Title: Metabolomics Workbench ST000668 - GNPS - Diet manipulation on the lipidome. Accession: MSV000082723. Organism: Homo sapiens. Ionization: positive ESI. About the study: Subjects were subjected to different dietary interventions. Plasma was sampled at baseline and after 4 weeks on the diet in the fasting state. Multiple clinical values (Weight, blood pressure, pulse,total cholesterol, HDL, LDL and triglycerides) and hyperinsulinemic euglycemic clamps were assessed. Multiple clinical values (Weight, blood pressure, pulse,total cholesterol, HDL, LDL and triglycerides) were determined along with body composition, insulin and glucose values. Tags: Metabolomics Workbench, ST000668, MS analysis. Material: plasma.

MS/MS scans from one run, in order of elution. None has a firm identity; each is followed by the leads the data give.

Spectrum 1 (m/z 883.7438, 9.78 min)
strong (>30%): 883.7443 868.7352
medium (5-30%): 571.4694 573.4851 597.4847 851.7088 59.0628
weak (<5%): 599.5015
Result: Ion formula probably C55H99N2O6+. Another ion of the same compound would help confirm this.

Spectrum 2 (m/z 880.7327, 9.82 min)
strong (>30%): 880.7198 804.7000 [C54H92O4+•]
medium (5-30%): 792.7036 804.7729 184.0729 [C9H12O4+•] 522.5187 547.4698 [C35H63O4+] 507.4381 [C32H59O4+] 804.5447
weak (<5%): 575.5012 [C37H67O4+] 519.4391 [C33H59O4+] 585.4836 [C38H65O4+] 559.4705 [C36H63O4+] 587.5003 [C38H67O4+] 521.4545 [C33H61O4+] 863.7101 [C56H95O6+ (NH3 lost)] 583.4660 561.4808
Result: Ion formula probably C56H98NO6+.

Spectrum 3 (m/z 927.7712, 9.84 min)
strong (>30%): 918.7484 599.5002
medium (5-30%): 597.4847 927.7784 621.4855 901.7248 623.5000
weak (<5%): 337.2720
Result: Ion formula probably C57H103N2O7+. Another ion of the same compound would help confirm this.

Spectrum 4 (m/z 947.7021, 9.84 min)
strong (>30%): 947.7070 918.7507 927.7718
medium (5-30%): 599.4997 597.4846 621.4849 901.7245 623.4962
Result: Ion formula probably C61H96NaO6+. A better scan would help confirm this.

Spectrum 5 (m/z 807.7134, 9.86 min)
strong (>30%): 766.6881 [C47H92NO6+ (C2H3N lost)] 771.6424
medium (5-30%): 467.4076 [C29H55O4+] 493.4227 549.4869 [C35H65O4+] 521.4541 495.4394 [C31H59O4+] 807.7180 [C49H95N2O6+ precursor] 577.5114 [C32H69N2O6+] 740.6780 523.4720 [C33H63O4+]
Result: Ion formula probably C49H95N2O6+. Another ion of the same compound would help confirm this.

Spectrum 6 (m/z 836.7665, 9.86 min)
strong (>30%): 766.6876 [C47H92NO6+ (C5H10 lost)] 771.6425 493.4218 [C31H57O4+]
medium (5-30%): 549.4843 [C35H65O4+] 467.4057 836.7545 521.4521 807.5699 807.7125 577.5148 [C37H69O4+] 495.4417 [C31H59O4+] 88.1131 184.0717 551.5027 [C35H67O4+] 740.6600 523.4659
Result: Ion formula probably C52H102NO6+.

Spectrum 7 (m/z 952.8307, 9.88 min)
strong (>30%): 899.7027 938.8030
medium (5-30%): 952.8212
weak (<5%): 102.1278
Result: Ion formula probably C61H110NO6+. Much of the strong signal is not assigned to this ion.

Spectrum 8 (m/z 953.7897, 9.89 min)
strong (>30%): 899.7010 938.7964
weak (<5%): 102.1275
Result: Ion formula probably C59H105N2O7+. Another ion of the same compound would help confirm this. Much of the strong signal is not assigned to this ion.

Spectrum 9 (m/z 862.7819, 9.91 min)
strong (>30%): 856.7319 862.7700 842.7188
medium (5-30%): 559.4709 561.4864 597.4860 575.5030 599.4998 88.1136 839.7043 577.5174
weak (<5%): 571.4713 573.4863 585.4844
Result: Ion formula probably C54H104NO6+. A better scan would help confirm this. Much of the strong signal is not assigned to this ion.

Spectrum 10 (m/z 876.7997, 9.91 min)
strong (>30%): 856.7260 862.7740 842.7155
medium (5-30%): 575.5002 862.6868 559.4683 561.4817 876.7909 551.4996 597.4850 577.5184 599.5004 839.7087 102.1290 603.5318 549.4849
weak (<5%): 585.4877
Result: Ion formula probably C55H106NO6+. A better scan would help confirm this. Much of the strong signal is not assigned to this ion.

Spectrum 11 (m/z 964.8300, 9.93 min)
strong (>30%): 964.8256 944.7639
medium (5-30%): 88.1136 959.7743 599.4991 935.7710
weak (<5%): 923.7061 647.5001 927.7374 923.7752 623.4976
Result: Ion formula probably C62H110NO6+. A better scan would help confirm this.

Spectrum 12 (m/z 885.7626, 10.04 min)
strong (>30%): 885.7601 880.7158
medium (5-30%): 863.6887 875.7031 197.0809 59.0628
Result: Ion formula probably C55H101N2O6+. Another ion of the same compound would help confirm this. Much of the strong signal is not assigned to this ion.

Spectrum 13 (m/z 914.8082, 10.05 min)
strong (>30%): 914.7972 599.5013 [C39H67O4+] 603.5329 [C39H71O4+]
medium (5-30%): 601.5166 [C39H69O4+] 896.7642 879.7375 597.4848 88.1137 897.7490
weak (<5%): 615.4960 [C39H67O5+]
Result: C58H108NO6+; most likely C58H104O6 as [M+NH4]+. No structure assigned. A better scan would help confirm this.

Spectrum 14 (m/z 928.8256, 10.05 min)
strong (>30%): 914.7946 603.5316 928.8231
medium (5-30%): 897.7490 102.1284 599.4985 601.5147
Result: Ion formula probably C59H110NO6+. A better scan would help confirm this.

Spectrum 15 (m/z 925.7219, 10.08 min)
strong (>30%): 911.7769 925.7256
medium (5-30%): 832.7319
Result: Ion formula probably C59H98NaO6+. A better scan would help confirm this.
